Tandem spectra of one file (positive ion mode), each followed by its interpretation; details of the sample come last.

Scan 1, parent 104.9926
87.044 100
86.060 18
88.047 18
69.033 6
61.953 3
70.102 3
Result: No confident formula. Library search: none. Retention time: 352 s.

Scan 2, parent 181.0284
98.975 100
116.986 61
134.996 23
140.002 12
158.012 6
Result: Likely calcium adduct ion: CaC6H9N2O2+. (p = 0.89). Retention time: 368 s.

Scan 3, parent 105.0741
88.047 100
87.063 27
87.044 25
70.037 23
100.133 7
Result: Best ion formula, uncertain: C4H10NO2+. What was isolated is the M+1 isotope of that ion. Retention time: 360 s.

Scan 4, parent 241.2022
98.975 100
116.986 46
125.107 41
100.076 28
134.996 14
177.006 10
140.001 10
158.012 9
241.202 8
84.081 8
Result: Best ion formula, uncertain: C12H25N4O+. This scan alone may not settle the call. Some main peaks are unassigned, so the spectrum may be mixed. Retention time: 360 s.

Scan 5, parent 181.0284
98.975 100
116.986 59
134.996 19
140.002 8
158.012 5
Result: Likely calcium adduct ion: CaC6H9N2O2+. (p = 0.89). Retention time: 347 s.

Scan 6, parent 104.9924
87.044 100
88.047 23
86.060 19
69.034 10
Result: No confident formula. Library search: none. Retention time: 362 s.

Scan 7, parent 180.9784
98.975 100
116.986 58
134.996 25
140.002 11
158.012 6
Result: Likely inorganic or metal-containing ion. (p = 0.80). Retention time: 346 s.

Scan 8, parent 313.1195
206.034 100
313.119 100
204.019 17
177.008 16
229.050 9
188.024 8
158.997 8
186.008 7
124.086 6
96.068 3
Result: Tentative formulas, best first: C15H22O5P+ 0.13. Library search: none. Retention time: 370 s.

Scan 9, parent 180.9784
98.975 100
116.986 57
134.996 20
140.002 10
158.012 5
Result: Likely inorganic or metal-containing ion. (p = 0.80). Retention time: 361 s.

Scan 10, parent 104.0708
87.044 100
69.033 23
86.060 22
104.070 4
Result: [M+H]+ of C4H9NO2, probably gamma-Aminobutyric acid, NCCCC(=O)O. (p = 0.75). Retention time: 351 s.
Ranked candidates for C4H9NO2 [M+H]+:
gamma-Aminobutyric acid, NCCCC(=O)O: 0.75
something else: 0.25
Assigned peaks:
104.070: C4H10NO2+ precursor
87.044: C4H7O2+ loss of NH3
86.060: C4H8NO+ loss of H2O
69.033: C4H5O+ loss of H2O + NH3

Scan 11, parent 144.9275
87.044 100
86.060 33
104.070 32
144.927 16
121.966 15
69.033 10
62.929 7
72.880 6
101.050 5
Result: No confident formula. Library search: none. Retention time: 361 s.

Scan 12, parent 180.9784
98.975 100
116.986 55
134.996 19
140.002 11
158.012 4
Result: Likely inorganic or metal-containing ion. (p = 0.80). Retention time: 341 s.

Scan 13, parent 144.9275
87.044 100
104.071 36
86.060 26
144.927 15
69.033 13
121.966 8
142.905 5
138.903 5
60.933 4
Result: No confident formula. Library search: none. Retention time: 372 s.

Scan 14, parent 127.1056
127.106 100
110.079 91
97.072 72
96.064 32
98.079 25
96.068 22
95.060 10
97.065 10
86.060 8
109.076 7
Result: Best ion formula, uncertain: C6H12N3+. What was isolated is the M+1 isotope of that ion. Retention time: 370 s.

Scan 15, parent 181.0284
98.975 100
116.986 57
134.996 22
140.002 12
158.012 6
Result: Likely calcium adduct ion: CaC6H9N2O2+. (p = 0.89). Retention time: 337 s.

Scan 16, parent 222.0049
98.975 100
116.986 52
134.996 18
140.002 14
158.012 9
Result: Likely calcium adduct ion: CaC6H9NO4Na+. (p = 0.94). Retention time: 360 s.

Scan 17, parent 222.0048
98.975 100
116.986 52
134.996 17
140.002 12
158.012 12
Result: Likely calcium adduct ion: CaC6H9NO4Na+. (p = 0.94). Retention time: 371 s.

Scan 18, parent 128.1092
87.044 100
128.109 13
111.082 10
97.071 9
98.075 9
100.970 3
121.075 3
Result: Neutral losses: NH3 to 111.082. No confident formula. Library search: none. Retention time: 373 s.

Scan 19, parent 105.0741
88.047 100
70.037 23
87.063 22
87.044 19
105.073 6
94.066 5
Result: Best ion formula, uncertain: C4H10NO2+. What was isolated is the M+1 isotope of that ion. Retention time: 365 s.

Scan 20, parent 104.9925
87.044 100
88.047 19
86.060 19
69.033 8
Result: No confident formula. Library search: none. Retention time: 373 s.

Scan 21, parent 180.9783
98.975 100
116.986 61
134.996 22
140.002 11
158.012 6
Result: Likely inorganic or metal-containing ion. (p = 0.80). Retention time: 367 s.

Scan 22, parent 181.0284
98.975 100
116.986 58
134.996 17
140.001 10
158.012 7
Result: Likely calcium adduct ion: CaC6H9N2O2+. (p = 0.89). Retention time: 342 s.

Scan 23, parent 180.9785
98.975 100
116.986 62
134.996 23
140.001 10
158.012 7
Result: Likely inorganic or metal-containing ion. (p = 0.80). Retention time: 356 s.

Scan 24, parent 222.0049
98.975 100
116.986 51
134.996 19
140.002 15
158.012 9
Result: Likely calcium adduct ion: CaC6H9NO4Na+. (p = 0.94). Retention time: 350 s.

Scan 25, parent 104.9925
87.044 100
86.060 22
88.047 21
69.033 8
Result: No confident formula. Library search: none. Retention time: 357 s.

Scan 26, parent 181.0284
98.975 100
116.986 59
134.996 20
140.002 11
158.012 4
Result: Likely calcium adduct ion: CaC6H9N2O2+. (p = 0.89). Retention time: 358 s.

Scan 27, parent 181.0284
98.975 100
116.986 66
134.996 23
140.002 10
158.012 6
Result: Likely calcium adduct ion: CaC6H9N2O2+. (p = 0.89). Retention time: 363 s.

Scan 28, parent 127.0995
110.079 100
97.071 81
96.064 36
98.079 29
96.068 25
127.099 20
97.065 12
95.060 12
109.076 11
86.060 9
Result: Low-mass fragments fit 95.060 C5H7N2+, 86.060 C4H8NO+. No confident formula. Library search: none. Retention time: 372 s.

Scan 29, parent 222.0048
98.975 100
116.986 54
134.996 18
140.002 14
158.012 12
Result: Likely calcium adduct ion: CaC6H9NO4Na+. (p = 0.94). Retention time: 339 s.

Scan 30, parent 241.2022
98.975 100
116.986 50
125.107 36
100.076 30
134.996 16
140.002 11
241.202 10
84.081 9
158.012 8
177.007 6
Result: Best ion formula, uncertain: C12H25N4O+. This scan alone may not settle the call. Some main peaks are unassigned, so the spectrum may be mixed. Retention time: 366 s.

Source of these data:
MS platform: Thermo Fusion
Method: positive ion mode
Material: metabolite standards
Run type: standard
Project: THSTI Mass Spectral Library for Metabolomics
Keywords: metabolomics, standards
